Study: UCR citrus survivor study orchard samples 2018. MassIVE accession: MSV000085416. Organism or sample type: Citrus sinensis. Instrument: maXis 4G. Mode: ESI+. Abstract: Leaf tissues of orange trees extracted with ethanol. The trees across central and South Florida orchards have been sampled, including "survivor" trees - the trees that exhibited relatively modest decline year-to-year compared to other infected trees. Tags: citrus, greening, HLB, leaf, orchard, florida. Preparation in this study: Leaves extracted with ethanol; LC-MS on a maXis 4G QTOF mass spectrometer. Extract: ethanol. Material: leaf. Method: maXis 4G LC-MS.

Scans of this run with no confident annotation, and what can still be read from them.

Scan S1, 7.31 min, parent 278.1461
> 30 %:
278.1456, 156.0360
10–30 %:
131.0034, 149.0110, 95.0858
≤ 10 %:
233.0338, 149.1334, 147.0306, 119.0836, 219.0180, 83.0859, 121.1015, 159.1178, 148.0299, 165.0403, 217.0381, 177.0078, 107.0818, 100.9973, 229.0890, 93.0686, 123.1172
Low-mass fragments fit 123.1172 C9H15+, 121.1015 C9H13+, 107.0818 C3H11N2O2+, 95.0858 C7H11+, 83.0859 C6H11+.

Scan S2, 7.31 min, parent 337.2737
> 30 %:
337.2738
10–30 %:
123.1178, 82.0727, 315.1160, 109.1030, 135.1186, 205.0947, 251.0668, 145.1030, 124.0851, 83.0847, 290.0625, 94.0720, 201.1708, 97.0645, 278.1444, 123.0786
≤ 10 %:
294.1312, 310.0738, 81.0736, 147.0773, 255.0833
Ion formula probably C21H37O3+.

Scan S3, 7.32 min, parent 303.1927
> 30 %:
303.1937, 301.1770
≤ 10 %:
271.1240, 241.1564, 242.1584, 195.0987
Ion formula probably C17H28NaO3+.

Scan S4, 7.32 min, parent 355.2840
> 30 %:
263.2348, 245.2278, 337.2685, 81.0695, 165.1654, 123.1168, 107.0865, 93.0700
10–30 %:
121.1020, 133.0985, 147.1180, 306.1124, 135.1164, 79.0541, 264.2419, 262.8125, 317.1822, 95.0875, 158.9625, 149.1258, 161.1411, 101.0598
Composition C21H39O4+; not identified further.

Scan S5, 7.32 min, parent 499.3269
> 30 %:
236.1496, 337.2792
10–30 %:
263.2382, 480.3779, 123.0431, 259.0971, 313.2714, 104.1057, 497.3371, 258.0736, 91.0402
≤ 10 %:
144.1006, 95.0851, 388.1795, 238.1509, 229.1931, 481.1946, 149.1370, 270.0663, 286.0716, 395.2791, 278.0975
Ion formula probably C27H47O8+. A better scan would help confirm this.

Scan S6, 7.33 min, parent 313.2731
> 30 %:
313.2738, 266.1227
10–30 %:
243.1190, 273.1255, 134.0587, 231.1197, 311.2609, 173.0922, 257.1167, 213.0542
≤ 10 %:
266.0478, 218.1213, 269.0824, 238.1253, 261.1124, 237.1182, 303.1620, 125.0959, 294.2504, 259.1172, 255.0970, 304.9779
Ion formula probably C19H37O3+. A better scan would help confirm this.

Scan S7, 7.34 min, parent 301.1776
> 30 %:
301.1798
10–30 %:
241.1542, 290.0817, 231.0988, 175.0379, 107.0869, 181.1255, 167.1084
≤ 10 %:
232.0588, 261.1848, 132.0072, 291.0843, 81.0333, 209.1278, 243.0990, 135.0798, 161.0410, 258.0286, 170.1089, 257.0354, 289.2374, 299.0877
Low-mass fragments fit 81.0333 C5H5O+.

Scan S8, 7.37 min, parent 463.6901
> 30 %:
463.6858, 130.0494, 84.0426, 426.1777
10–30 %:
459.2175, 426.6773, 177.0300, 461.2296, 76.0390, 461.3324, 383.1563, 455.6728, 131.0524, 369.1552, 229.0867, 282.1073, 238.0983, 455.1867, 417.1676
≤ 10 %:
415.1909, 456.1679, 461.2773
Low-mass fragments fit 130.0494 C5H8NO3+, 76.0390 C2H6NO2+.

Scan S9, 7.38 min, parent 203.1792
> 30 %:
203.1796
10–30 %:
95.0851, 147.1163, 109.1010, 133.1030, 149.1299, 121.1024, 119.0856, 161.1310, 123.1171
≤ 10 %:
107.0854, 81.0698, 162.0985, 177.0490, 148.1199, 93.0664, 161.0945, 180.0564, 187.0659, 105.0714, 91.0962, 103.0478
Composition C15H23+; not identified further.

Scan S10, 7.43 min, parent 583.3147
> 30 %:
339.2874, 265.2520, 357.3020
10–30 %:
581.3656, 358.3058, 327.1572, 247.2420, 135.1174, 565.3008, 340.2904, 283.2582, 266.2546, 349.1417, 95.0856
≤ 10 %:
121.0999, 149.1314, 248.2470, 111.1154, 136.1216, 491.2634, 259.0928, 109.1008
Ion formula probably C27H51O11S+. A better scan would help confirm this.

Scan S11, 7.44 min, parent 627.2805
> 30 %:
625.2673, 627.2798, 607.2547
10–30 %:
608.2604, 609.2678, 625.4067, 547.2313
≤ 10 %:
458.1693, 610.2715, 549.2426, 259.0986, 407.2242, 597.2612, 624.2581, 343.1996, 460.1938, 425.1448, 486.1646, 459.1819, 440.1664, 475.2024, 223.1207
Ion formula probably C35H39N4O7+.

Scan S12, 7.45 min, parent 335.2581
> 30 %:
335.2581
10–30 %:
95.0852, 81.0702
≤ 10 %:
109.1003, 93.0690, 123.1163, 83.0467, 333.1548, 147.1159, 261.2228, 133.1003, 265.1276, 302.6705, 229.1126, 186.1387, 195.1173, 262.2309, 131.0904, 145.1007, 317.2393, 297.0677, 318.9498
Composition C21H35O3+; not identified further.

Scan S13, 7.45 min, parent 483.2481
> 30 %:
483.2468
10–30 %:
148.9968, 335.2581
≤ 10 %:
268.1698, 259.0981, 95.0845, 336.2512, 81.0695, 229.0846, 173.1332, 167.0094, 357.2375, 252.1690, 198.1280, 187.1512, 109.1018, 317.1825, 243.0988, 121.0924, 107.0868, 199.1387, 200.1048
Tentatively CCC=CCC=CCC=CCCCCCCCC(=O)OCC(O)COP(=O)(O)OCC or a related isomer (C23H41O7P, [M+Na]+). Class: Glycerophospholipids. A better scan would help confirm this. Confidence 0.52.
Assigned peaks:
- 81.0695 C6H9+
- 95.0845 C7H11+
- 109.1018 C8H13+
- 148.9968 C2H7NaO4P+
- 173.1332 C13H17+
- 335.2581 C21H35O3+
- 483.2468 precursor
Chance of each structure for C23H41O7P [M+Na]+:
- CCC=CCC=CCC=CCCCCCCCC(=O)OCC(O)COP(=O)(O)OCC (0.39)
- something else (0.61)

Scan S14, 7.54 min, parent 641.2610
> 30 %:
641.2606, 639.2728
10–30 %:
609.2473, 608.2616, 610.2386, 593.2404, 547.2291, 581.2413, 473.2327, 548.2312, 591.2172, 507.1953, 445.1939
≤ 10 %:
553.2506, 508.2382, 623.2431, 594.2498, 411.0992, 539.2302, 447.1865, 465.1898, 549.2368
Ion formula probably C35H37N4O8+. A better scan would help confirm this.

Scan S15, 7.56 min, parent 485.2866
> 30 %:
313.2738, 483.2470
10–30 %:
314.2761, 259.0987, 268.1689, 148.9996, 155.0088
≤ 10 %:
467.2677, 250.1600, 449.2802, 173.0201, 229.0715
Probably LPG 16:0, C22H45O9P, as [M+H]+. Confidence 0.75.
Assigned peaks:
- 148.9996 C4H6O4P+
- 173.0201 C3H10O6P+
- 313.2738 C19H37O3+

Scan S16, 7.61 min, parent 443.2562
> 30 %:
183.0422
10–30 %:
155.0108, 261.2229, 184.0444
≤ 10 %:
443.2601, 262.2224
Ion formula probably C23H40O6P+. This ion alone may not settle the call. Confidence 0.70.
Assigned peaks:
- 155.0108 C3H8O5P+
- 183.0422 C5H12O5P+
- 443.2601 precursor

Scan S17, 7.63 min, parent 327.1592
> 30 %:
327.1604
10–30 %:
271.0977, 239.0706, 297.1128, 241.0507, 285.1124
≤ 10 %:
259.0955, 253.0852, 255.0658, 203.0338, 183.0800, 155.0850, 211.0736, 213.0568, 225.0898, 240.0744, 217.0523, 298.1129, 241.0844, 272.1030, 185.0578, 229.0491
Ion C20H23O4+, likely [M+H]+ of C20H22O4; structure open. Confidence 0.98.
Assigned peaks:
- 155.0850 C12H11+
- 183.0800 C13H11O+
- 203.0338 C11H7O4+
- 229.0491 C13H9O4+
- 239.0706 C15H11O3+
- 253.0852 C16H13O3+
- 255.0658 C15H11O4+
- 259.0955 C15H15O4+
- 285.1124 C17H17O4+
- 297.1128 C18H17O4+
- 327.1604 precursor
Chance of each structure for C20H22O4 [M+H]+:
- Dentatin, C=CC(C)(C)c1c2c(c(OC)c3ccc(=O)oc13)C=CC(C)(C)O2 (0.29)
- C=CC(C)(C)c1c(OC)c2c(c3ccc(=O)oc13)OC(C)(C)C=C2 (0.17)
- something else (0.54)

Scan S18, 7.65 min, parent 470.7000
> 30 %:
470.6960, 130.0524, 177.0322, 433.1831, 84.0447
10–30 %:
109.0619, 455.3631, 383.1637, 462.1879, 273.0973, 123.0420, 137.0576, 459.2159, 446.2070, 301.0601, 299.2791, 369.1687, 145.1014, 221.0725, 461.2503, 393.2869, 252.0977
Low-mass fragments fit 145.1014 C11H13+, 84.0447 C4H6NO+. Commonly read as 84.0447 (glutamate or glutamine fragment), though other structures fit.

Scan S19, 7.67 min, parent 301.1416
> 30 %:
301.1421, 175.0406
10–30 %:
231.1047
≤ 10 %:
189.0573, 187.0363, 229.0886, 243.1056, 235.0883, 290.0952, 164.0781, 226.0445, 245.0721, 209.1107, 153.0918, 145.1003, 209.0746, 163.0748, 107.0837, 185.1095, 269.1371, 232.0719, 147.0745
Ion formula probably C16H22NaO4+. A better scan would help confirm this.

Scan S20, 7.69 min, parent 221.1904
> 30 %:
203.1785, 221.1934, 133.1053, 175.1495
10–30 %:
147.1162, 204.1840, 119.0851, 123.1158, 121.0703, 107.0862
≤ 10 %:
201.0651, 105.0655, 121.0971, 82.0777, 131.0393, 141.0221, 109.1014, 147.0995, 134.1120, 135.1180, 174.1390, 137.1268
Precursor loses H2O to 203.1785, C2H6O to 175.1495. Low-mass fragments fit 147.1162 C11H15+, 119.0851 C9H11+, 109.1014 C8H13+.

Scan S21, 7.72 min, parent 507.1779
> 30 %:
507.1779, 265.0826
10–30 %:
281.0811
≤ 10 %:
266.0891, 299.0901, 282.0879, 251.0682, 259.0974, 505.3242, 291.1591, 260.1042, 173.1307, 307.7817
Ion formula probably C30H28NaO6+. A better scan would help confirm this. Confidence 0.84.
Assigned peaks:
- 251.0682 C14H12NaO3+
- 265.0826 C15H14NaO3+
- 281.0811 C17H13O4+
- 299.0901 C17H15O5+
- 507.1779 precursor

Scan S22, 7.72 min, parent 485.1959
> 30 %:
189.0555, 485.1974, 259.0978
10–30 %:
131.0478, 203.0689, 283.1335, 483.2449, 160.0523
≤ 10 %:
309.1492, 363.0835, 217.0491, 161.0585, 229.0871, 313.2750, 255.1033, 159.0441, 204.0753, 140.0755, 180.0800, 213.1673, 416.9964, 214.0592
Ion C30H29O6+, likely [M+H]+ of C30H28O6; structure open.
